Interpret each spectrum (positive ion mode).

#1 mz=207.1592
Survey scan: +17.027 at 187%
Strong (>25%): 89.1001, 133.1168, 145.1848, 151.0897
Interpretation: Best ion formula, uncertain: C10H23O4+. This scan alone may not settle the call. Some main peaks are unassigned, so the spectrum may be mixed. It comes off at 2331 s. Collision energy 35.

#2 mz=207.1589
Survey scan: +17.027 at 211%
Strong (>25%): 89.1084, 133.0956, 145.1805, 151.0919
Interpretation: Best ion formula, uncertain: C10H23O4+. This scan alone may not settle the call. Some main peaks are unassigned, so the spectrum may be mixed. It comes off at 2332 s. Collision energy 35.

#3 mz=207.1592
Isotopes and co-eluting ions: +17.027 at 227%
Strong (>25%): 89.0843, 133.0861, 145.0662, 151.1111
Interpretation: Best ion formula, uncertain: C10H23O4+. This scan alone may not settle the call. It comes off at 2330 s. Collision energy 35.

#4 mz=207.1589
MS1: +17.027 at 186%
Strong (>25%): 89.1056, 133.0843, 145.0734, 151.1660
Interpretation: Likely formula C10H22O4 ([M+H]+, ion C10H23O4+). Some main peaks are unassigned, so the spectrum may be mixed. It comes off at 2332 s. Collision energy 35.

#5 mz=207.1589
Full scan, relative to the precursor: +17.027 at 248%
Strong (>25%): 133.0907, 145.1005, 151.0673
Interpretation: Best ion formula, uncertain: C10H23O4+. This scan alone may not settle the call. Some main peaks are unassigned, so the spectrum may be mixed. It comes off at 2327 s. Collision energy 35.

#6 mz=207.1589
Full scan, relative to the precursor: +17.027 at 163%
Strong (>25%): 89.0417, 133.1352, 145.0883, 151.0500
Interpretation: Best ion formula, uncertain: C10H23O4+. This scan alone may not settle the call. Some main peaks are unassigned, so the spectrum may be mixed. It comes off at 2329 s. Collision energy 35.

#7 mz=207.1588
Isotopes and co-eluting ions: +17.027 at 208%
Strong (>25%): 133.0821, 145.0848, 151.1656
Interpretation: Best ion formula, uncertain: C10H23O4+. This scan alone may not settle the call. Some main peaks are unassigned, so the spectrum may be mixed. It comes off at 2326 s. Collision energy 35.

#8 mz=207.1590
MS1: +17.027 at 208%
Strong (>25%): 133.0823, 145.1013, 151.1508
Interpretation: Best ion formula, uncertain: C10H23O4+. This scan alone may not settle the call. Some main peaks are unassigned, so the spectrum may be mixed. It comes off at 2328 s. Collision energy 35.

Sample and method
Mass spectrometer: LTQ-FT (Thermo Fisher Scientific)
Sample: a blank or control run
Data set: Lotus japonicus flower metabolite analysis
